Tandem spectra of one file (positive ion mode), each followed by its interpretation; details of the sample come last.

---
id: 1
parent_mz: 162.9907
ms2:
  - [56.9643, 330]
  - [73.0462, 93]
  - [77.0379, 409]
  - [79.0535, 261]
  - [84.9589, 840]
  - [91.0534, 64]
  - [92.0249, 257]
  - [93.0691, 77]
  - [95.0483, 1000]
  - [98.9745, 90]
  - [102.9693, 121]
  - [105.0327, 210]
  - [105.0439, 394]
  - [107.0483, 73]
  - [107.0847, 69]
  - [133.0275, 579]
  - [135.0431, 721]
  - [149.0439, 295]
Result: Probably not a sample metabolite as such: calcium adduct ion, CaC3H7O5+. Estimated probability 0.51. RT = 546 s

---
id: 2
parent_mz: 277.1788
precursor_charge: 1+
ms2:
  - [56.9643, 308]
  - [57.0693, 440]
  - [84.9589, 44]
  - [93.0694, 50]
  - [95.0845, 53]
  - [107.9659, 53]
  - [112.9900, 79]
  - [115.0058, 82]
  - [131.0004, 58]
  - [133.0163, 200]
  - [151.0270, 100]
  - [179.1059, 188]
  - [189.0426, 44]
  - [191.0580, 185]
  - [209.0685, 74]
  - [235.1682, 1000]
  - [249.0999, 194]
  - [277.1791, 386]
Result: Best ion formula, uncertain: C17H25O3+. Estimated probability 0.52. RT = 545 s.
Chance of each structure for C17H24O3 [M+H]+: (2,6-ditert-butyl-4-formylphenyl) acetate, CC(=O)Oc1c(C(C)(C)C)cc(C=O)cc1C(C)(C)C 0.25; other 0.75
Assigned peaks: 57.0693 C4H9+; 93.0694 C7H9+ loss of C10H16O3; 95.0845 C7H11+ loss of C10H14O3; 179.1059 C11H15O2+ loss of C6H10O; 235.1682 C15H23O2+ loss of C2H2O; 277.1791 C17H25O3+ (precursor)

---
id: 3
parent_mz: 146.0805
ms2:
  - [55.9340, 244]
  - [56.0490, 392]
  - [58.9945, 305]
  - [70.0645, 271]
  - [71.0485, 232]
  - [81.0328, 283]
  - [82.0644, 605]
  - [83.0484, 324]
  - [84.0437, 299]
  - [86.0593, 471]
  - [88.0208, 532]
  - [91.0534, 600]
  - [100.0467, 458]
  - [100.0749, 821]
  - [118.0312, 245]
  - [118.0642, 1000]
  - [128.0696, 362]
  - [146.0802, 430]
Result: Best ion formula, uncertain: C6H12NO3+. Estimated probability 0.51. RT = 546 s.
Assigned peaks: 56.0490 C3H6N+ loss of C3H6O3; 70.0645 C4H8N+ loss of C2H4O3; 71.0485 C4H7O+ loss of C2H5NO2; 81.0328 C5H5O+ loss of CH7NO2; 82.0644 C5H8N+ loss of CH2O2 + H2O; 83.0484 C5H7O+ loss of CH5NO2; 84.0437 C4H6NO+ loss of C2H6O2; 86.0593 C4H8NO+ loss of C2H4O2; 100.0749 C5H10NO+ loss of CH2O2; 128.0696 C6H10NO2+ loss of H2O; 146.0802 C6H12NO3+ (precursor)

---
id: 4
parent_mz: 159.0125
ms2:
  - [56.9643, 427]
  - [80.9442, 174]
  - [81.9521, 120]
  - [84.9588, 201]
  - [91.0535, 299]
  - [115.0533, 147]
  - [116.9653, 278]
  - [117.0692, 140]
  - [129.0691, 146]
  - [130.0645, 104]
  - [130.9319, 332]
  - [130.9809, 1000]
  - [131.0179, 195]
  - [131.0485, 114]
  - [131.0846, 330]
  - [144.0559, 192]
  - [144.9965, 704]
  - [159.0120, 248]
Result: Precursor loses CO to 131.0179, C2H4 to 130.9809, C3H6 to 116.9653. No confident formula. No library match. RT = 545 s

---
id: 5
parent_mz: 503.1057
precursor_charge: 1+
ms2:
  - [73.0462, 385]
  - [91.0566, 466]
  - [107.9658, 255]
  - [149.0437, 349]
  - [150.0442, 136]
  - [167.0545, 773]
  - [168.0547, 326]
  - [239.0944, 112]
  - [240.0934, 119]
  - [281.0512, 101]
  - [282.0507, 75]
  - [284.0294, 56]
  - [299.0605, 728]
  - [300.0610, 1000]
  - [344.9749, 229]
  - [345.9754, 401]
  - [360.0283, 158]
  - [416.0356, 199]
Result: Small ions: 168.0547 C10H6N3+, 149.0437 C5H9O5+. No confident formula. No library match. RT = 546 s

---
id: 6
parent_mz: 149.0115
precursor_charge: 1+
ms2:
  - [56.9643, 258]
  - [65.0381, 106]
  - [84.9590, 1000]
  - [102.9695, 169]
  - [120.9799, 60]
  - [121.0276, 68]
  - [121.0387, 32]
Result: Probably not a sample metabolite as such: calcium adduct ion, CaC3H9O4+. A better scan would help confirm this. Estimated probability 0.94. RT = 547 s

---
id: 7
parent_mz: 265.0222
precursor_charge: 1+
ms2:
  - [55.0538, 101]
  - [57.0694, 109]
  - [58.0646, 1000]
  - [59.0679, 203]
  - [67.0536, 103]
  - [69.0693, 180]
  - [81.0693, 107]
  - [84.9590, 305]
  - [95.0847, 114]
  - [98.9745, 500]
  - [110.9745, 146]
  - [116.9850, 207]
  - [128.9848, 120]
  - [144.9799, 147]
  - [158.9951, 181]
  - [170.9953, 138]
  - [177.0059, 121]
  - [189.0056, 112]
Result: Precursor loses C6H12O6 to 84.9590. Small ions: 58.0646 C3H8N+, 57.0694 C4H9+, 55.0538 C4H7+. No confident formula. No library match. RT = 544 s

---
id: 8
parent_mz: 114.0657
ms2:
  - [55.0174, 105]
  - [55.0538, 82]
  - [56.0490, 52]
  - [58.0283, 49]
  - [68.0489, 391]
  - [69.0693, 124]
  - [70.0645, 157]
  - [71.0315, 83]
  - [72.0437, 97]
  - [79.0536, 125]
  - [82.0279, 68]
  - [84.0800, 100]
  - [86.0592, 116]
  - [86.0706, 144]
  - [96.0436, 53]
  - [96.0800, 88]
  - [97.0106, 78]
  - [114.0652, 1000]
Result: C4H8N3O+; most likely C4H7N3O as [M+H]+. No structure assigned. RT = 545 s

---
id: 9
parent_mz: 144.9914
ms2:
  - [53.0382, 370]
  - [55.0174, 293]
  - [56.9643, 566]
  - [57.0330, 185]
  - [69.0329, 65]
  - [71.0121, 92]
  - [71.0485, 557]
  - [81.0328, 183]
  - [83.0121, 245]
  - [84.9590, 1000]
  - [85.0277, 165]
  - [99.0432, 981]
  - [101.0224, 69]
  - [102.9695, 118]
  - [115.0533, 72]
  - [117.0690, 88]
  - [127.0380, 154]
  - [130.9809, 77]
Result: Small ions: 83.0121 C4H3O2+, 71.0121 C3H3O2+. No confident formula. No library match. RT = 544 s

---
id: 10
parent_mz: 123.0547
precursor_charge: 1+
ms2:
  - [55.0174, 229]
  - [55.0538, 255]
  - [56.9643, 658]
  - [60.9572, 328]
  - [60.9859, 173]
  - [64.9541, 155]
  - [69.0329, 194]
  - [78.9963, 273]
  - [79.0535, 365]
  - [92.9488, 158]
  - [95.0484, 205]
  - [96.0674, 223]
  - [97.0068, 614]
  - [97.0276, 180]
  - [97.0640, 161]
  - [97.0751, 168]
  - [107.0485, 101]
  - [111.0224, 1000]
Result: The ion is C6H7N2O+. A better scan would help confirm this. Much of the strong signal is not assigned to this ion. RT = 545 s

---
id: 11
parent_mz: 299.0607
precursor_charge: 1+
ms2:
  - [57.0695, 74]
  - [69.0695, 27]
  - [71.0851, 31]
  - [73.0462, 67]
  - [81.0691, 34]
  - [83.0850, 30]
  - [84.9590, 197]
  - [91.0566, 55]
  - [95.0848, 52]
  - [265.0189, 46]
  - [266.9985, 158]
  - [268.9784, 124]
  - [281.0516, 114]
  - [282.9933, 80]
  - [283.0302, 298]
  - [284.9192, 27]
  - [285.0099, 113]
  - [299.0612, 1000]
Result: Small ions: 95.0848 C7H11+, 83.0850 C6H11+, 81.0691 C6H9+, 71.0851 C5H11+, 69.0695 C5H9+, 57.0695 C4H9+. No confident formula. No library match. RT = 545 s

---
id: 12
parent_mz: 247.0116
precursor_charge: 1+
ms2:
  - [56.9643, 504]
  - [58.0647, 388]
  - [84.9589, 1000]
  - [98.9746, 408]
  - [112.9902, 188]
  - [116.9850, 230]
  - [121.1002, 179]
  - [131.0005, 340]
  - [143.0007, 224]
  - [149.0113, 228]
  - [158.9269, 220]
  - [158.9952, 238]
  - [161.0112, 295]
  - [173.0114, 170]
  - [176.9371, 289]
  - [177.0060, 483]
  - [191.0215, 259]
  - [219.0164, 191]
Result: Probably not a sample metabolite as such: calcium adduct ion, CaC7H11O7+. Estimated probability 0.58. RT = 544 s

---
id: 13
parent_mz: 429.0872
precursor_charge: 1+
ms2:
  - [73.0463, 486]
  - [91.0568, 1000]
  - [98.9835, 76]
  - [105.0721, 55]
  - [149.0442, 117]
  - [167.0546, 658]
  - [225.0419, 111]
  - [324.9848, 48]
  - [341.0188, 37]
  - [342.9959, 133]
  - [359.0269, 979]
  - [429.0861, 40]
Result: Likely siloxane background ion. Estimated probability 0.95. RT = 547 s

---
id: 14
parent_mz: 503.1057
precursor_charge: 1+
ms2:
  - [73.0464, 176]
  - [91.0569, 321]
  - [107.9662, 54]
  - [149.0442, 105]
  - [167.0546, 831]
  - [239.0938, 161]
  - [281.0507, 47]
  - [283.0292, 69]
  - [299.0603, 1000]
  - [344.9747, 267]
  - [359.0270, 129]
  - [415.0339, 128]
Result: Likely siloxane background ion. Estimated probability 0.95. RT = 546 s

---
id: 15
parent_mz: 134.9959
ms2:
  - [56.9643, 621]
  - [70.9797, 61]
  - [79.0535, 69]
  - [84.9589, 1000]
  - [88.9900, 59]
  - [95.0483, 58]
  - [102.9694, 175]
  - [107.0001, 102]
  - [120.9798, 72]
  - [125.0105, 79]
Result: Probably not a sample metabolite as such: calcium adduct ion, CaC2H7O4+. Estimated probability 0.78. RT = 545 s

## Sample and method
Organism: Homo sapiens
Acquired on: Orbitrap Fusion Lumos
This injection: group: suite 2 material A; method: C18 HSS T3, positive mode; material: plasma (NIST RM 8231 suite); extract: cold ethanol protein precipitation
Data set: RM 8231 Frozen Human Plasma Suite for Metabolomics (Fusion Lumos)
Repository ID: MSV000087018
